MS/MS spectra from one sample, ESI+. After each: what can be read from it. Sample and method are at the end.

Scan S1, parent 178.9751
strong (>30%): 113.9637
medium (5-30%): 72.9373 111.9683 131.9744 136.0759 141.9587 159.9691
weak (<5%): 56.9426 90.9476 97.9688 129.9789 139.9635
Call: Reads as inorganic or metal-containing ion. It comes off at 1.2 min.

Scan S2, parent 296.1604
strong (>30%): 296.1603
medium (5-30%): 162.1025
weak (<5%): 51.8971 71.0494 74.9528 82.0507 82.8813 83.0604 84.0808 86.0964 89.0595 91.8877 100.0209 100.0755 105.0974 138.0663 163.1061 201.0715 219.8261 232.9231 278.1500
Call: Best ion formula, uncertain: C14H22N3O4+. It comes off at 2.3 min.
Peak formulas, by exact mass: 296.1603 C14H22N3O4+ (precursor); 278.1500 C14H20N3O3+; 162.1025 C9H12N3+; 138.0663 C6H8N3O+; 100.0755 C5H10NO+; 86.0964 C5H12N+; 84.0808 C5H10N+; 83.0604 C4H7N2+; 71.0494 C4H7O+

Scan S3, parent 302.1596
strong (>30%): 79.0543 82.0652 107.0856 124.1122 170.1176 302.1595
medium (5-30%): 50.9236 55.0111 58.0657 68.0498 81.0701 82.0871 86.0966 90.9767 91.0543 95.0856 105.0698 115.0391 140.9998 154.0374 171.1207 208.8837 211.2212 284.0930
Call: Neutral losses: C5H8O4 to 170.1176. Ranked ion formulas (unconfirmed): C14H24NO6+ 0.69. If C14H24NO6+: main product ions: 170.1176 C9H16NO2+, 115.0391 C5H7O3+, 107.0856 C8H11+, 105.0698 C8H9+, 95.0856 C7H11+, 91.0543 C7H7+, 81.0701 C6H9+, 79.0543 C6H7+. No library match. It comes off at 2.0 min.

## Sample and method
Organism: Homo sapiens
MS platform: Q Exactive
Preparation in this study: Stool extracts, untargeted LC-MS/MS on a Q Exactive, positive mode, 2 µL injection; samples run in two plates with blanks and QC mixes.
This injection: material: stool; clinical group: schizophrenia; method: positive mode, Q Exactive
Dataset: Schizophrenia and aging study
